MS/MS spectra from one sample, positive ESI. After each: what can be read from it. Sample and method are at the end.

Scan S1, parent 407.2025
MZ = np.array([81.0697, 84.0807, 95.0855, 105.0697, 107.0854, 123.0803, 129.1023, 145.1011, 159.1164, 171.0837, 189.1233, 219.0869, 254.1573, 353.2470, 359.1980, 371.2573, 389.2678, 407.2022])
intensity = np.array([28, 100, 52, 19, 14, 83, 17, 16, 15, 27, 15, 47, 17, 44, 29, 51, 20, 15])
annotation = ["C6H9+", "C5H10N+", "C7H11+", "C8H9+", "C8H11+", "C8H11O+", "C6H13N2O+", "C11H13+", "C12H15+", "C9H15OS+", "C8H17N2O3+", "C10H19OS2+", "C14H24NOS+", "", "C17H31N2O4S+ loss of CH4S", "", "", "precursor"]
Annotation: Likely formula C18H34N2O4S2 ([M+H]+, ion C18H35N2O4S2+). Class: Carboxylic acids and derivatives. Estimated probability 0.78. RT = 5.3 min

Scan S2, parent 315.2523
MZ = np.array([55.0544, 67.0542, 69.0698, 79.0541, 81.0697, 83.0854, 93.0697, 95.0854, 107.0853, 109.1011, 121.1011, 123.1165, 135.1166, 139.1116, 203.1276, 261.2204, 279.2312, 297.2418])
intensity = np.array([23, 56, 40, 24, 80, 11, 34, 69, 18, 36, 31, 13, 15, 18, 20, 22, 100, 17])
annotation = ["C4H7+", "C5H7+", "C5H9+", "C6H7+", "C6H9+", "C6H11+", "C7H9+", "C7H11+", "C8H11+", "C8H13+", "C9H13+", "C9H15+", "C10H15+", "C9H15O+", "C10H19O4+", "C18H29O+ loss of 3 H2O", "C18H31O2+ loss of 2 H2O", "C18H33O3+ loss of H2O"]
Annotation: A weak lead: FA 18:1;O2, C18H34O4, [M+H]+. Estimated probability 0.55. RT = 5.3 min

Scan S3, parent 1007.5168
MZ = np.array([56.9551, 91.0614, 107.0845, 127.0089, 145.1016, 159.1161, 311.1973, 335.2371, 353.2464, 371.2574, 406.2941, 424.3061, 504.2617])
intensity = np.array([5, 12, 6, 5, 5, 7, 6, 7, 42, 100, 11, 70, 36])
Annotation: Small ions: 159.1161 C12H15+, 145.1016 C11H13+. RT = 5.3 min

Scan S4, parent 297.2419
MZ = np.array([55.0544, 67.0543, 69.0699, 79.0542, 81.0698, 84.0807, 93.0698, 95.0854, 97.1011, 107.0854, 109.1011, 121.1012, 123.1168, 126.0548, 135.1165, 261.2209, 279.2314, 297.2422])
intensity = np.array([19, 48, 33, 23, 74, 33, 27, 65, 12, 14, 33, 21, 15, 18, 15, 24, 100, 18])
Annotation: Losses from the precursor: H2O to 279.2314, 2 H2O to 261.2209. Small ions: 135.1165 C10H15+, 123.1168 C9H15+, 121.1012 C9H13+, 109.1011 C8H13+, 107.0854 C8H11+, 97.1011 C7H13+, 95.0854 C7H11+, 93.0698 C7H9+, 84.0807 C5H10N+, 81.0698 C6H9+, 79.0542 C6H7+, 69.0699 C5H9+, 67.0543 C5H7+, 55.0544 C4H7+. RT = 5.4 min

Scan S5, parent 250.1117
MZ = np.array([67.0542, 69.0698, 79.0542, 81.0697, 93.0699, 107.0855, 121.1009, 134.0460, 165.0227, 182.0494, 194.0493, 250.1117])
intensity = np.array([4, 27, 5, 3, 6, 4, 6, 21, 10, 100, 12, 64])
annotation = ["C5H7+", "C5H9+", "C6H7+", "", "C7H9+", "", "", "C5H4N5+", "C6H5N4S+ loss of C5H11N", "C6H8N5S+ loss of C5H8", "C7H8N5S+ loss of C4H8", "precursor"]
Annotation: Tentatively N-(3-methylbut-2-enyl)-2-methylsulfanyl-7H-purin-6-amine, CSc1nc(NCC=C(C)C)c2[nH]cnc2n1 (C11H15N5S, [M+H]+). Estimated probability 0.52. RT = 5.4 min.
Structure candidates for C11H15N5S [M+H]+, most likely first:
- N-(3-methylbut-2-enyl)-2-methylsulfanyl-7H-purin-6-amine, CSc1nc(NCC=C(C)C)c2[nH]cnc2n1 (52%)
- something else (48%)

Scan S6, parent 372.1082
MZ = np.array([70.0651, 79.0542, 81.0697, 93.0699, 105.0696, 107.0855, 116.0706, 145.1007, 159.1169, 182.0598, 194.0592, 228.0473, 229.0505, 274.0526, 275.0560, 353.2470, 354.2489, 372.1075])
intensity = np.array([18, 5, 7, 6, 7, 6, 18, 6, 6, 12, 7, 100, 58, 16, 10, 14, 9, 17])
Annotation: Ion formula C19H19N2O4S+; adduct and structure open. Class: Carboxylic acids and derivatives. The selected precursor is its M+1 isotope peak. Estimated probability 0.93. RT = 5.4 min

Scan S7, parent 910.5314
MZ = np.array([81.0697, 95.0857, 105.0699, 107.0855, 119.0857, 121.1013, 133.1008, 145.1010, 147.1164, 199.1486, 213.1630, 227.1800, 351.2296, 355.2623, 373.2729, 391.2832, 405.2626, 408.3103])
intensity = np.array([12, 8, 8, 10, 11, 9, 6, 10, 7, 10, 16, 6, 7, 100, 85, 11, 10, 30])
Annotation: Small ions: 147.1164 C11H15+, 145.1010 C11H13+, 133.1008 C10H13+, 121.1013 C9H13+, 119.0857 C9H11+, 107.0855 C8H11+, 105.0699 C8H9+, 95.0857 C7H11+, 81.0697 C6H9+. RT = 5.4 min

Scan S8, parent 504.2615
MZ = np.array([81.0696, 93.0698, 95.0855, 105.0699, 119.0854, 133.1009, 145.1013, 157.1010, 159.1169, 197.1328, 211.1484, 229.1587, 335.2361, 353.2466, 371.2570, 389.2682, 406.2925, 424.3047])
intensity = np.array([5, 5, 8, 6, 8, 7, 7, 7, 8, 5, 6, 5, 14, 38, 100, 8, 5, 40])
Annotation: Best ion formula, uncertain: C24H42NO8S+. Some main peaks are unassigned, so the spectrum may be mixed. RT = 5.4 min

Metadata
Organism or sample type: Mus musculus
Instrument: Q Exactive
Material: feces
Extract: 70% methanol
Genotype: wild type
Project: BAAT knockout mouse metabolome
Tags: Mouse, bile acid, BAAT
Repository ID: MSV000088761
